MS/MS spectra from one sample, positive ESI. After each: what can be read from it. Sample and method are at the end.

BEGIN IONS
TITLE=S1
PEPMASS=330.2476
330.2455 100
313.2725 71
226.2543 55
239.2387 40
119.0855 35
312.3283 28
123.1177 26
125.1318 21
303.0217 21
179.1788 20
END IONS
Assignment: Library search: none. Formula: undetermined. Small ions: 119.0855 C9H11+. RT 8.2 min.

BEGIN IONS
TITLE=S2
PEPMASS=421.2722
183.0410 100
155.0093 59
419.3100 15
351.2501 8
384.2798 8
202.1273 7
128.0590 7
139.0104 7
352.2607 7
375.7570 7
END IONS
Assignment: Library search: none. Formula: undetermined. RT 9.0 min.

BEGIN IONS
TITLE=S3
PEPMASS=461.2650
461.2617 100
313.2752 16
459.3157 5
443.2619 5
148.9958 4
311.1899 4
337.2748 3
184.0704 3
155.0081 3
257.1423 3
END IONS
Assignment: Ion formula probably C21H43NaO7P+. This ion alone may not settle the call. RT 9.0 min.

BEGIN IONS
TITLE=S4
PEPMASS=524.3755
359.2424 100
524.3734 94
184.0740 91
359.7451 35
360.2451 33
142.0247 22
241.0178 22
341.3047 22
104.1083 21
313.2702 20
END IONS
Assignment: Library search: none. Formula: undetermined. RT 9.6 min.

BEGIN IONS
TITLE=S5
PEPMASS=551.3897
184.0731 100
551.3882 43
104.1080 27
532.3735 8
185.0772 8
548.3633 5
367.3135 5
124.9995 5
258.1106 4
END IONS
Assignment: Probably LPC 20:1, C28H56NO7P, as [M+H]+. The selected precursor is its M+1 isotope peak. RT 8.7 min.

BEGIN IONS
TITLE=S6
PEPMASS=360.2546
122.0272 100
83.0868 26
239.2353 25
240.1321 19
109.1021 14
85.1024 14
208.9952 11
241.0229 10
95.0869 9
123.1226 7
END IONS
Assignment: Ion formula probably C19H38NO3S+. A better scan would help confirm this. RT 9.6 min.
Peak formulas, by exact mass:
122.0272 C3H8NO2S+
109.1021 C8H13+
Ranked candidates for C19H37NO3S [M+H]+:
N-palmitoyl-cysteine, CCCCCCCCCCCCCCCC(=O)NC(CS)C(=O)O, p=0.21
other, p=0.79

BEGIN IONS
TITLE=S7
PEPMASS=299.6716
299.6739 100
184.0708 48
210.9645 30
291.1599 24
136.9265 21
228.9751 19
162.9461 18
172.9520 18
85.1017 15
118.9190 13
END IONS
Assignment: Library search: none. Formula: undetermined. Small ions: 85.1017 C6H13+. RT 8.5 min.

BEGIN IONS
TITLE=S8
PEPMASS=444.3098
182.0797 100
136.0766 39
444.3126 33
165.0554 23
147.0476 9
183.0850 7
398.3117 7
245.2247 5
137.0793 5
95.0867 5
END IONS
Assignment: Composition C27H42NO4+; not identified further. A better scan would help confirm this. RT 8.8 min.

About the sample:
Sample origin: Mus musculus
Instrument: maXis
Method: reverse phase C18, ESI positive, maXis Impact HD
Antibiotics: none
Material: feces
Strain: C57Bl/6
Health: SI, NASH, obese
Extract: ethanol-water (9:1)
Time: 11 months
Treatment: high-fat diet
Dataset: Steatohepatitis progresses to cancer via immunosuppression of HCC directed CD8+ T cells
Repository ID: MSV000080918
